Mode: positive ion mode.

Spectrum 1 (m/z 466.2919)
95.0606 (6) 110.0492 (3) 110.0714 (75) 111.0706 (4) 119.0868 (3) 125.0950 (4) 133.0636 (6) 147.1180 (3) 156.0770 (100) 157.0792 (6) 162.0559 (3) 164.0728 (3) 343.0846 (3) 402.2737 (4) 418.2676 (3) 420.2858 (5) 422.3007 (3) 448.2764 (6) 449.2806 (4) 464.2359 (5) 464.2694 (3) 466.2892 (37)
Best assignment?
Ion C24H40N3O6+, likely [M+H]+ of C24H39N3O6; structure open. Likely class: Carboxylic acids and derivatives. Confidence 0.75. RT 226 s.
Annotated peaks: 466.2892 precursor; 420.2858 C23H38N3O4+ (CH2O2 lost); 156.0770 C6H10N3O2+; 110.0714 C5H8N3+; 95.0606 C5H7N2+

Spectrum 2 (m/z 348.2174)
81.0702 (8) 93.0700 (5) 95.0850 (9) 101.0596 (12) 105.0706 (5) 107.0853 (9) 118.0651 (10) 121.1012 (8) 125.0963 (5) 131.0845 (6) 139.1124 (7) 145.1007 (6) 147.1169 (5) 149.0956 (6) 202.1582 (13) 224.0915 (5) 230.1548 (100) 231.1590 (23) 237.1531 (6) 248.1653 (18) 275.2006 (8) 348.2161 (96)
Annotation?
Composition C20H30NO4+; not identified further. RT 231 s.

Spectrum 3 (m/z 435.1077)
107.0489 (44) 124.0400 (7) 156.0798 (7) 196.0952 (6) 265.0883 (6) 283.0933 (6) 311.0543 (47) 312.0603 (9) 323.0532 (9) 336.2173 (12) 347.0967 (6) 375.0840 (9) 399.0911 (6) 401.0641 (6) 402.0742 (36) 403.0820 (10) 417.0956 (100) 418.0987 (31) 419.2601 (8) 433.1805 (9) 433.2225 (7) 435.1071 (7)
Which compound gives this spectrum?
Composition C24H19O8+; not identified further. A better scan would help confirm this. Confidence 0.97. RT 233 s.
Annotated peaks: 435.1071 precursor; 417.0956 C24H17O7+ (H2O lost); 403.0820 C23H15O7+ (CH4O lost); 402.0742 C23H14O7+•; 401.0641 C23H13O7+ (CH6O lost); 311.0543 C17H11O6+; 107.0489 C7H7O+

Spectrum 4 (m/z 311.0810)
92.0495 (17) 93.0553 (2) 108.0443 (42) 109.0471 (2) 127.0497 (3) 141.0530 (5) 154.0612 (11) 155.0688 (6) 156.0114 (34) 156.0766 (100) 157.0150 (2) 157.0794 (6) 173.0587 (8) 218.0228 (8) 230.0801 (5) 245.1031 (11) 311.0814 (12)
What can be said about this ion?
Likely Sulfadimethoxine, COc1cc(NS(=O)(=O)c2ccc(N)cc2)nc(OC)n1 (C12H14N4O4S, [M+H]+). Likely class: Benzene and substituted derivatives. Confidence 0.79. RT 236 s.
Annotated peaks: 311.0814 precursor; 245.1031 C12H13N4O2+ (H2O2S lost); 218.0228 C6H8N3O4S+ (C6H7N lost); 156.0766 C6H10N3O2+; 156.0114 C6H6NO2S+; 154.0612 C6H8N3O2+; 108.0443 C6H6NO+; 92.0495 C6H6N+
Candidates for C12H14N4O4S [M+H]+, with the chance of each: Sulfadimethoxine, COc1cc(NS(=O)(=O)c2ccc(N)cc2)nc(OC)n1 0.79; sulphamoprine, COc1cc(OC)nc(NS(=O)(=O)c2ccc(N)cc2)n1 0.09; Sulfadoxine, COc1ncnc(NS(=O)(=O)c2ccc(N)cc2)c1OC 0.05; not listed 0.07

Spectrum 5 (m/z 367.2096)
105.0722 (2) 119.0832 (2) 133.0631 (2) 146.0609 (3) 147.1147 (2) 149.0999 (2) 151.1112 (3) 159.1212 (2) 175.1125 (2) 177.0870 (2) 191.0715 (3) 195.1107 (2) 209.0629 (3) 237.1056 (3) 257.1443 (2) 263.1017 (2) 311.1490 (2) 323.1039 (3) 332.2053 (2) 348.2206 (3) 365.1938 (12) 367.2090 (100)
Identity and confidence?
Best ion formula, uncertain: C18H32NaO6+. A better scan would help confirm this. RT 238 s.

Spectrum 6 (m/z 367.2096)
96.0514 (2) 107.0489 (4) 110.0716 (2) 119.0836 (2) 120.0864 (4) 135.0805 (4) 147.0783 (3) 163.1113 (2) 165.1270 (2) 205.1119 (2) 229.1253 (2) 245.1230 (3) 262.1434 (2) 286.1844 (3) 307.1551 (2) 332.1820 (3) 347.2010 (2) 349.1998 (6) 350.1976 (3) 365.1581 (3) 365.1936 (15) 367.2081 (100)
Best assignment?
Best ion formula, uncertain: C18H32NaO6+. RT 239 s.

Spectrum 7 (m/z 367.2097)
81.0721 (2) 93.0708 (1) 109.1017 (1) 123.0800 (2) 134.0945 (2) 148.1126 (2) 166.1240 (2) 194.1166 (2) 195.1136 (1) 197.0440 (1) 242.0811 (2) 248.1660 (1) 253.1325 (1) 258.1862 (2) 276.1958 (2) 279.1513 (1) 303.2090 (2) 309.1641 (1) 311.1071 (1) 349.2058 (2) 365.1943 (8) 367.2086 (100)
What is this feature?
Small ions: 148.1126 C10H14N+, 109.1017 C8H13+. RT 245 s.

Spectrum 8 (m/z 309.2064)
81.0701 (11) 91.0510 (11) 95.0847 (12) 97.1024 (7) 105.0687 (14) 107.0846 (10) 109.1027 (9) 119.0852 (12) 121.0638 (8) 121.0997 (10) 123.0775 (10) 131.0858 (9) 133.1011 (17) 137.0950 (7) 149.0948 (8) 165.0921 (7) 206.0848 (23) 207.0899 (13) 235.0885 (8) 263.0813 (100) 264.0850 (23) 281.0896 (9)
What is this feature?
Best ion formula, uncertain: C18H29O4+. A better scan would help confirm this. Some main peaks are unassigned, so the spectrum may be mixed. RT 246 s.

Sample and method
Species: Ceratotherium simum simum
Acquired on: maXis
Preparation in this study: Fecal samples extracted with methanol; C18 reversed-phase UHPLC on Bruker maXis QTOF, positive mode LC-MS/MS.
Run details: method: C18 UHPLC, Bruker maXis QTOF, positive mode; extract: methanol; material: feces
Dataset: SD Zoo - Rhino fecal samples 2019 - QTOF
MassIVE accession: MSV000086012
